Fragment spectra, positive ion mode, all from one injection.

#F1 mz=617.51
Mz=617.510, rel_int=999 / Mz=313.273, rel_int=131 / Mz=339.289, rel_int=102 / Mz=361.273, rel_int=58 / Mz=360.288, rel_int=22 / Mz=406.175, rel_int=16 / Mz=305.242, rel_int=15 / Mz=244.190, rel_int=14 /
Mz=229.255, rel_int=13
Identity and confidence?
No confident formula. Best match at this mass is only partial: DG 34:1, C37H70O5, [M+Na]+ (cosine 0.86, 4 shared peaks). RT 561 s.

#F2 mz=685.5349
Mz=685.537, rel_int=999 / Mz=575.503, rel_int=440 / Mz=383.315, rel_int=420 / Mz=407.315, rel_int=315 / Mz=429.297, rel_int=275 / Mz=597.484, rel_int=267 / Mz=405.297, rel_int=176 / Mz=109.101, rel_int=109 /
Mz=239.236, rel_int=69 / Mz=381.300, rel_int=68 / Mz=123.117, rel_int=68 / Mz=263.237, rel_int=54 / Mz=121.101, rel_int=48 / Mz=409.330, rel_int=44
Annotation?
By mass alone: 123.117 C9H15+, 121.101 C9H13+, 109.101 C8H13+. No confident formula. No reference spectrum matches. RT 580 s.

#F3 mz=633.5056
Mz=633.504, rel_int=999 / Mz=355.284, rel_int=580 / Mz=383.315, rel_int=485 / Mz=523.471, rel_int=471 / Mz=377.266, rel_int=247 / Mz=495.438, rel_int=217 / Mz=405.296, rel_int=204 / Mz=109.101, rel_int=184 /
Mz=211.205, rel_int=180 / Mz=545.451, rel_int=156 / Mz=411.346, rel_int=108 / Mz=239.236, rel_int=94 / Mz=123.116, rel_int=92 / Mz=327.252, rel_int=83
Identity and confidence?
By mass alone: 123.116 C9H15+, 109.101 C8H13+. No confident formula. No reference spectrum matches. RT 576 s.

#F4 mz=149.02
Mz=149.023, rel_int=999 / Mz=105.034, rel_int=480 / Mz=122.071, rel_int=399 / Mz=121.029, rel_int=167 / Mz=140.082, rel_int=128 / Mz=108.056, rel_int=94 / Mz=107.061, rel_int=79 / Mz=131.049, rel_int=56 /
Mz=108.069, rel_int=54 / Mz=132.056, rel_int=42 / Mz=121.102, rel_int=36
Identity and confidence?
No confident formula. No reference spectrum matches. RT 573 s.

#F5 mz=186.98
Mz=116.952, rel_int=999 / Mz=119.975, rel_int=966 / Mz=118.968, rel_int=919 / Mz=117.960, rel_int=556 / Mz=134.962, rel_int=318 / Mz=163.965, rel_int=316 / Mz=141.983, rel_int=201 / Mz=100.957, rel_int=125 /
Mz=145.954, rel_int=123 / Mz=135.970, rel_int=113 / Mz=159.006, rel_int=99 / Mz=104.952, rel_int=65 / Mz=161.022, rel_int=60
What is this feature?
Likely inorganic or metal-containing ion. (p = 0.80). RT 555 s.

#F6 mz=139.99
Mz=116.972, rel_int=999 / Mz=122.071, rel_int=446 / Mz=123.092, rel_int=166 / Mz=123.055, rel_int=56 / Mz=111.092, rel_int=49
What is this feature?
No confident formula. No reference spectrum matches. RT 559 s.

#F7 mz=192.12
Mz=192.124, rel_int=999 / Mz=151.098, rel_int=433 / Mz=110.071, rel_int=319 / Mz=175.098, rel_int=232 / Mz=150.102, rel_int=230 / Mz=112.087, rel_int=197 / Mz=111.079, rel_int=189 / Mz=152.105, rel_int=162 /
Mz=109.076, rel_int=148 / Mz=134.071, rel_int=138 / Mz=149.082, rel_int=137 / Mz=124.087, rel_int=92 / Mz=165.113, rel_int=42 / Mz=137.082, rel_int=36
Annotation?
No confident formula. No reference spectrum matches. RT 576 s.

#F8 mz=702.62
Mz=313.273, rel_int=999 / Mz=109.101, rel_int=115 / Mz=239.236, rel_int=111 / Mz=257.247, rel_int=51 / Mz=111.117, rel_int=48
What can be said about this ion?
By mass alone: 109.101 C8H13+. No confident formula. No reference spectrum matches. RT 556 s.

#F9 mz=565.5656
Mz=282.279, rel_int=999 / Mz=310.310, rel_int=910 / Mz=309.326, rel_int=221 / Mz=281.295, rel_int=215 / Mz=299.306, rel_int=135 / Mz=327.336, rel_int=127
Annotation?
No confident formula. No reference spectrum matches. RT 574 s.

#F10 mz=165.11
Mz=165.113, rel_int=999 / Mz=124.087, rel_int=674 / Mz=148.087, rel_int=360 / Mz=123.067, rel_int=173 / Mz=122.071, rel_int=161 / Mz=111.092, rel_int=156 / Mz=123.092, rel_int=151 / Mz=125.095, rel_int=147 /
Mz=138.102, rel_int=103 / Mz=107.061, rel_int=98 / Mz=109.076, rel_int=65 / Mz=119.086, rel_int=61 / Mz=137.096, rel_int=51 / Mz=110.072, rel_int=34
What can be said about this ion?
By mass alone: 111.092 C6H11N2+. No confident formula. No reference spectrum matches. RT 571 s.

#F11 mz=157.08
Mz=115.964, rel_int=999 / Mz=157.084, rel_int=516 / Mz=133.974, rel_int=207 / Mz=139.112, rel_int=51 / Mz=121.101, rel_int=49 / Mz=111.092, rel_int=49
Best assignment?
Ion formula C6H10N3O2+; adduct and structure open. The selected precursor is its M+1 isotope peak. RT 568 s.

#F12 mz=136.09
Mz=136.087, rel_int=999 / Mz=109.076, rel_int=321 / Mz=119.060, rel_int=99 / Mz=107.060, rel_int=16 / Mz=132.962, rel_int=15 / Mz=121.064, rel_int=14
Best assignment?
No confident formula. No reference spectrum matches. RT 593 s.

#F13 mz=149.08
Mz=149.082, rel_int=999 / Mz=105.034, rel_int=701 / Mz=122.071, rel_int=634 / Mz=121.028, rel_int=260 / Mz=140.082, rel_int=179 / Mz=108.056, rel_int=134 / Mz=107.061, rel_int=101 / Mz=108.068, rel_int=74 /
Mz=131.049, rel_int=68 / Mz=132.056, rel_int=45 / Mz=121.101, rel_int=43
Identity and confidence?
No confident formula. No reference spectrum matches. RT 549 s.

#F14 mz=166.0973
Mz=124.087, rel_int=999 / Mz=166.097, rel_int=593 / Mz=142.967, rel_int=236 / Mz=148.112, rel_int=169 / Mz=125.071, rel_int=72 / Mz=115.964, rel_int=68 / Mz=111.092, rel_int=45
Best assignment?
By mass alone: 125.071 C6H9N2O+. No confident formula. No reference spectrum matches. RT 562 s.

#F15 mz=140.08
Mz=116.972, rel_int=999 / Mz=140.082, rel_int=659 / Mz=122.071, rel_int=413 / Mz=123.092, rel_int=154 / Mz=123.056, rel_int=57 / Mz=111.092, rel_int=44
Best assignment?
No confident formula. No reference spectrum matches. RT 566 s.

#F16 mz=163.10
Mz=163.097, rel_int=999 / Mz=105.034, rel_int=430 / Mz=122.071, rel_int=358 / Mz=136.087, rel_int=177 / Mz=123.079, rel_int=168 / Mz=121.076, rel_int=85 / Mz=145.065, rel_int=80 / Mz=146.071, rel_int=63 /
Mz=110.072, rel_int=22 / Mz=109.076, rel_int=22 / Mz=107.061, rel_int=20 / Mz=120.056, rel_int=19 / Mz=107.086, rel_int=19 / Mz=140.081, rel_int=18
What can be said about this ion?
No confident formula. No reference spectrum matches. RT 550 s.

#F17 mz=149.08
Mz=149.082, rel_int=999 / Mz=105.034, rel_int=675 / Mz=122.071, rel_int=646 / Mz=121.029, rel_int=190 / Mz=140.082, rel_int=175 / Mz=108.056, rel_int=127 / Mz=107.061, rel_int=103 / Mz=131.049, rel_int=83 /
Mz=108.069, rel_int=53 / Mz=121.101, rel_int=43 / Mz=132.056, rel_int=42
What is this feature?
No confident formula. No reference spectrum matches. RT 592 s.

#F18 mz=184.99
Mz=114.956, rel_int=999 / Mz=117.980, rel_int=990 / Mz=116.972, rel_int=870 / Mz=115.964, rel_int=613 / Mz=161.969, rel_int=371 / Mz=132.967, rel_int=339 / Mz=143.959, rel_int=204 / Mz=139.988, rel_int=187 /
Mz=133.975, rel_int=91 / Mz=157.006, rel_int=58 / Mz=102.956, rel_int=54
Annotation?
Likely inorganic or metal-containing ion. (p = 0.80). RT 591 s.

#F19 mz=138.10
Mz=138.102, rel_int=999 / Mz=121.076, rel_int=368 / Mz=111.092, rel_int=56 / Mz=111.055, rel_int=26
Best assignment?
No confident formula. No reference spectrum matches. RT 556 s.

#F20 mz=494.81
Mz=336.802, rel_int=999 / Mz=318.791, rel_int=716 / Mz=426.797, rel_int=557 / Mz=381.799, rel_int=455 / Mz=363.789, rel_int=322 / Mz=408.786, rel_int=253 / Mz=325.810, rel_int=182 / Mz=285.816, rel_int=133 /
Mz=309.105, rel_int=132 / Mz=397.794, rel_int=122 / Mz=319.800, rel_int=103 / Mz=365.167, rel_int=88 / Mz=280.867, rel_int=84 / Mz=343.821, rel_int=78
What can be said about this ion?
Likely inorganic or metal-containing ion. (p = 0.80). RT 551 s.

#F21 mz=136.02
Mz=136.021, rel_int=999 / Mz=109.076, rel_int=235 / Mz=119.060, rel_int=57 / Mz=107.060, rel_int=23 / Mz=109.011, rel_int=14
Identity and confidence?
No confident formula. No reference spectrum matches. RT 588 s.

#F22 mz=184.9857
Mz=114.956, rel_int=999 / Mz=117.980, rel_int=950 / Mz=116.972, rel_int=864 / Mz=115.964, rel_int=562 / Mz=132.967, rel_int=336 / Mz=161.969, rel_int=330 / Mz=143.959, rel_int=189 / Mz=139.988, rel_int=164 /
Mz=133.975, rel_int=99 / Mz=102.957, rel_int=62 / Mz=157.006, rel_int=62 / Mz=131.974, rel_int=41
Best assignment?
Likely inorganic or metal-containing ion. (p = 0.80). RT 573 s.

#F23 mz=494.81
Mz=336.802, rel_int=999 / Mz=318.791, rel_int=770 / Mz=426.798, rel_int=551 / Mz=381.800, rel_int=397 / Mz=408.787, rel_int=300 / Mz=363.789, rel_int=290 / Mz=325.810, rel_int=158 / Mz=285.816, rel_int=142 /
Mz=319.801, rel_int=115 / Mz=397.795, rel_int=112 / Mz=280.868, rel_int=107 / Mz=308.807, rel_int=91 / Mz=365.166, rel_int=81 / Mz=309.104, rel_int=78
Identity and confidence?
Likely inorganic or metal-containing ion. (p = 0.80). RT 577 s.

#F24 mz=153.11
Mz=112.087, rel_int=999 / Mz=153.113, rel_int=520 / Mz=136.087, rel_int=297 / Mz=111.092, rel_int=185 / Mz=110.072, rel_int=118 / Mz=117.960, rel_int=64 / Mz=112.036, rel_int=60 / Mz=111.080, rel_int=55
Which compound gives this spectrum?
No confident formula. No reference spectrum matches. RT 558 s.

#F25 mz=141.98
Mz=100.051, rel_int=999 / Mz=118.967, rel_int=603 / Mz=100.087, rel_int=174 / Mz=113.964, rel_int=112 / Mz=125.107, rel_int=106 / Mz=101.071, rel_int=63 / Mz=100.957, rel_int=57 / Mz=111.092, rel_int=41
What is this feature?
No confident formula. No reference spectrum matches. RT 588 s.

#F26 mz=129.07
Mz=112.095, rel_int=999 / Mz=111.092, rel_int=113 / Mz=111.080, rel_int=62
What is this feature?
No confident formula. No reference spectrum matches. RT 575 s.

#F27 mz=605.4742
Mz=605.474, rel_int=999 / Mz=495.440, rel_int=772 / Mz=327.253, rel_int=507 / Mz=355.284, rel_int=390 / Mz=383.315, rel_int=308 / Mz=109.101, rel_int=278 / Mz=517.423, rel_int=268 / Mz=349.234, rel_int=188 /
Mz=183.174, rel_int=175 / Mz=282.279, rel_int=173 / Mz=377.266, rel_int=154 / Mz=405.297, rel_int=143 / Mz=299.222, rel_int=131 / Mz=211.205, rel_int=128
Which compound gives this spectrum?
By mass alone: 109.101 C8H13+. No confident formula. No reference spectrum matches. RT 553 s.

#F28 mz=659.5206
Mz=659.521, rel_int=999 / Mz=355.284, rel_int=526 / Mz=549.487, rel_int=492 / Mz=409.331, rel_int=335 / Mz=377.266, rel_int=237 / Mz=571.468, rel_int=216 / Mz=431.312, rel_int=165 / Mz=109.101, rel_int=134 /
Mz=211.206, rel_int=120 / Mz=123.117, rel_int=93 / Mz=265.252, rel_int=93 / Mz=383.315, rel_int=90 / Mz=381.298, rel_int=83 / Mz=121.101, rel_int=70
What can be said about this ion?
By mass alone: 123.117 C9H15+, 121.101 C9H13+, 109.101 C8H13+. No confident formula. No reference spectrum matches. RT 576 s.

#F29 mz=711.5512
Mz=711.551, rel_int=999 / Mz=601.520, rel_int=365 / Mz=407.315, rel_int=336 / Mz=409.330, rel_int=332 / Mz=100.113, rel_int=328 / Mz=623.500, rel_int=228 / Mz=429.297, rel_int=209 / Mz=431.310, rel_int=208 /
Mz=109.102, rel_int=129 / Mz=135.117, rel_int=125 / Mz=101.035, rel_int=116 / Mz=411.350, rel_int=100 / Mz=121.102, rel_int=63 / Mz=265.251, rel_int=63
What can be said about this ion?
By mass alone: 135.117 C10H15+, 109.102 C8H13+, 100.113 C6H14N+. No confident formula. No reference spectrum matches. RT 579 s.

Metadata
The study covers: Homo sapiens, Felis catus
Mass spectrometer: qExactive
Method: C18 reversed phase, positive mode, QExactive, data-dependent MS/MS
Extract: 70% methanol swab extract
Study: Fermentation Festival Samples GNPS
MassIVE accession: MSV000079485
